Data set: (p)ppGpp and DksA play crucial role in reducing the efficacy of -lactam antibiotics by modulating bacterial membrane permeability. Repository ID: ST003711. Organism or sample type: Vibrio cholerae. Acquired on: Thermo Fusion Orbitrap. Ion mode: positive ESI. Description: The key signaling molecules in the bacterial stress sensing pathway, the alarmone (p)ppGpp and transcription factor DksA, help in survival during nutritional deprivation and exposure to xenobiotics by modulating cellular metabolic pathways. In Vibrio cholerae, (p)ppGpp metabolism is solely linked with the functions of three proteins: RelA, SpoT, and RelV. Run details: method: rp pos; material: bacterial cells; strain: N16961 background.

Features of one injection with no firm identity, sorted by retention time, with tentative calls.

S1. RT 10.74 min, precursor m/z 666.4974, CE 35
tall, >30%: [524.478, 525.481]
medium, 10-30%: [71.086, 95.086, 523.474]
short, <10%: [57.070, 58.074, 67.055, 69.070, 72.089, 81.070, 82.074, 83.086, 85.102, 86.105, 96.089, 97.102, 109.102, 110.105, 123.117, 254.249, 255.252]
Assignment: Ion formula probably C35H71NO8P+. What was isolated is the M+2 isotope of that ion.

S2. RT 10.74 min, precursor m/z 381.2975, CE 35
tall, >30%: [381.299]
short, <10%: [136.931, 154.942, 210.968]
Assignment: Ion formula C21H42NaO4+; adduct and structure open. Another ion of the same compound would help confirm this.

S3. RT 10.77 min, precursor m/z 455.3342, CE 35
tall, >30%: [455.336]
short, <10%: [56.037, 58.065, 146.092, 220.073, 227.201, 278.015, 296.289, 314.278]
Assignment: Ion formula C24H48NaO6+; adduct and structure open. Another ion of the same compound would help confirm this.

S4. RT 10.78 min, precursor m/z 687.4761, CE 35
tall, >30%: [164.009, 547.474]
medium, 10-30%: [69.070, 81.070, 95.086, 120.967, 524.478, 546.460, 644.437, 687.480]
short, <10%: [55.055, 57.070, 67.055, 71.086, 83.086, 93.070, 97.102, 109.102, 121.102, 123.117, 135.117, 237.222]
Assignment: Probably PE 30:0, C35H70NO8P, as [M+Na]+. What was isolated is the M+1 isotope of that ion.

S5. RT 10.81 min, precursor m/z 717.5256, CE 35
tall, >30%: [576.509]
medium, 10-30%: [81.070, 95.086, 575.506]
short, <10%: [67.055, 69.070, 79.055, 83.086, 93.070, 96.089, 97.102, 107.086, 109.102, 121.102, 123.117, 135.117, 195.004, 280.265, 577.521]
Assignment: Ion formula C39H75NO8P+; adduct and structure open. What was isolated is the M+1 isotope of that ion.

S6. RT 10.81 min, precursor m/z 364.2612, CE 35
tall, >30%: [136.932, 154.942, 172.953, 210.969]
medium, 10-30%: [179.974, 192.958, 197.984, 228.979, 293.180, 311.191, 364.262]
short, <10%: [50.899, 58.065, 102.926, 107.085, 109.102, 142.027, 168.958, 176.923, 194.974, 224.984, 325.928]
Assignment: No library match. Formula: undetermined. By mass alone: 109.102 C8H13+, 58.065 C3H8N+.

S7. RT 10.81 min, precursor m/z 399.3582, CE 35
tall, >30%: [296.296 [C19H38NO+]]
short, <10%: [57.070 [C4H9+], 71.086, 85.101, 95.086, 149.024]
Assignment: Likely pendecamaine, CCCCCCCCCCCCCCCC(=O)NCCC[N+](C)(C)CC(=O)[O-] or a close isomer (C23H46N2O3, [M+H]+). Likely class: Carboxylic acids and derivatives.
Possible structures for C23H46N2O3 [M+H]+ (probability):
- pendecamaine, CCCCCCCCCCCCCCCC(=O)NCCC[N+](C)(C)CC(=O)[O-]: 81%
- not listed: 19%

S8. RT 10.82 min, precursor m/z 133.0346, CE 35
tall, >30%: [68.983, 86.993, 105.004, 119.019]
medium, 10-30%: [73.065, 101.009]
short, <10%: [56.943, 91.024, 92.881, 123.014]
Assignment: Reads as magnesium adduct ion (MgC3H9O4+).
